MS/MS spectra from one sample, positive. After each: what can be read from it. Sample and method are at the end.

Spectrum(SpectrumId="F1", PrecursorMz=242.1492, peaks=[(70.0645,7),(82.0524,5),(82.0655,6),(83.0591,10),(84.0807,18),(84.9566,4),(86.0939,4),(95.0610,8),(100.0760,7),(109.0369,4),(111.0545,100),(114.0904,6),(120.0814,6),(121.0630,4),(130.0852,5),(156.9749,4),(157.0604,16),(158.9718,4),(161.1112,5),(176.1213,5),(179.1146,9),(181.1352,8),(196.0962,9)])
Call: Likely leuhistin, CC(C)CC(N)C(O)(Cc1c[nH]cn1)C(=O)O (C11H19N3O3, [M+H]+). Retention 32 s.
Peak formulas, by exact mass: 70.0645 = C4H8N+; 82.0655 = C5H8N+; 84.0807 = C5H10N+; 95.0610 = C5H7N2+; 100.0760 = C5H10NO+; 111.0545 = C5H7N2O+; 114.0904 = C6H12NO+; 130.0852 = C6H12NO2+; 157.0604 = C6H9N2O3+ (*C(O)(Cc1c[nH]cn1)C(=O)O); 196.0962 = C10H14NO3+
Chance of each structure for C11H19N3O3 [M+H]+: leuhistin, CC(C)CC(N)C(O)(Cc1c[nH]cn1)C(=O)O: 0.74; something else: 0.26

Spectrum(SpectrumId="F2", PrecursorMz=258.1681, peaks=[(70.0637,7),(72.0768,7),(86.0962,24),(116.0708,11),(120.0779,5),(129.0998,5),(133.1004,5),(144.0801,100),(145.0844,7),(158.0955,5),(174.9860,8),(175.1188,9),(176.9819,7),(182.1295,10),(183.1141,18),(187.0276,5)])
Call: Low-mass fragments fit 86.0962 C5H12N+. Often a marker: 86.0962 (leucine or isoleucine immonium); isomers are possible. Retention 121 s.

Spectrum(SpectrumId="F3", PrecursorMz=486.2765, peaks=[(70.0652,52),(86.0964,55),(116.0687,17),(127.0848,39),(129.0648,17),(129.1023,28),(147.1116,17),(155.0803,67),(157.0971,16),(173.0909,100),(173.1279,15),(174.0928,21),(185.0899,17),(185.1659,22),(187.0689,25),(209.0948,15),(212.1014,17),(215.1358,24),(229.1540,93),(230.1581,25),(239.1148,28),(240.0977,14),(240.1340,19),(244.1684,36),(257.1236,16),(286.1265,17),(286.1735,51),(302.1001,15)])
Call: Low-mass fragments fit 173.0909 C7H13N2O3+, 147.1116 C6H15N2O2+, 129.1023 C6H13N2O+, 129.0648 C5H9N2O2+, 86.0964 C5H12N+, 70.0652 C4H8N+. Often a marker: 86.0964 (leucine or isoleucine immonium), 70.0652 (proline immonium); isomers are possible. Retention 178 s.

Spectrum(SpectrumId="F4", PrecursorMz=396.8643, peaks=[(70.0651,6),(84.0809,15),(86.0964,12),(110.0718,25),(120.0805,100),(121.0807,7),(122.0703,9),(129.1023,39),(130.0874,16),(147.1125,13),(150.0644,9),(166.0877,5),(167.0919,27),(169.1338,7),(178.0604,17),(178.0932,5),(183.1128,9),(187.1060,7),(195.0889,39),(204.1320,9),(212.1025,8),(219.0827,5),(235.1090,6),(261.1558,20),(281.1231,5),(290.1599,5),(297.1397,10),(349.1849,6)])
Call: Low-mass fragments fit 169.1338 C9H17N2O+, 147.1125 C6H15N2O2+, 129.1023 C6H13N2O+, 122.0703 C6H8N3+, 120.0805 C8H10N+, 86.0964 C5H12N+, 84.0809 C5H10N+, 70.0651 C4H8N+. Often a marker: 120.0805 (phenylalanine immonium); isomers are possible. Retention 201 s.

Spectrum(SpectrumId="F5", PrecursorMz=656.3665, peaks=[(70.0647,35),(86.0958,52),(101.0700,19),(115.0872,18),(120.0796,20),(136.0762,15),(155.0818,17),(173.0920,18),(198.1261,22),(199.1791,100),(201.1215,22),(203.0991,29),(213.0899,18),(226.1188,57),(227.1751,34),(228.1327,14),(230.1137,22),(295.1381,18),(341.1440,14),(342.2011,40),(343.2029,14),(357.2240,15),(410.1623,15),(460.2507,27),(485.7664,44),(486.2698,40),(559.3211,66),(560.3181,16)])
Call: Low-mass fragments fit 120.0796 C8H10N+, 101.0700 C4H9N2O+, 86.0958 C5H12N+, 70.0647 C4H8N+. Often a marker: 120.0796 (phenylalanine immonium), 86.0958 (leucine or isoleucine immonium), 70.0647 (proline immonium); isomers are possible. Retention 202 s.

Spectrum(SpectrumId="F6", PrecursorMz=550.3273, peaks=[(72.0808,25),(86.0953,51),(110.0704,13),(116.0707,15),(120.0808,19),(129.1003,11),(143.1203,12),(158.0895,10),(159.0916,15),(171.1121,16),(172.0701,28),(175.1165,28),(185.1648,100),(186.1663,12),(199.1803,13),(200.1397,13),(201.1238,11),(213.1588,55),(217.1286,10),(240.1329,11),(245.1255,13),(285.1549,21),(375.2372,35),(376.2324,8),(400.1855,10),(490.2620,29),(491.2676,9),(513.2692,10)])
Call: Low-mass fragments fit 159.0916 C10H11N2+, 120.0808 C8H10N+, 116.0707 C5H10NO2+, 110.0704 C5H8N3+, 72.0808 C4H10N+. Often a marker: 159.0916 (tryptophan immonium), 120.0808 (phenylalanine immonium); isomers are possible. Retention 218 s.

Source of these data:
Sample origin: Acinonyx jubatus
Acquired on: maXis
Preparation in this study: Dried feces extracted with methanol-water (1:1); sulfadimethoxine internal standard; C18 reverse-phase UHPLC with Bruker maXis Impact HD, positive ESI, data-dependent MS/MS.
Study design: Fecal metabolomics of captive cheetahs during a diet change between meat diets, studied in relation to liver disease (necrosis). Feed, water and blank samples are included as controls. Samples were collected before, during and after the diet transition.
Sample metadata: material: feces; treatment: diet change to new meat diet; health: healthy; method: C18 positive ESI maXis; time: DAY 15
Study: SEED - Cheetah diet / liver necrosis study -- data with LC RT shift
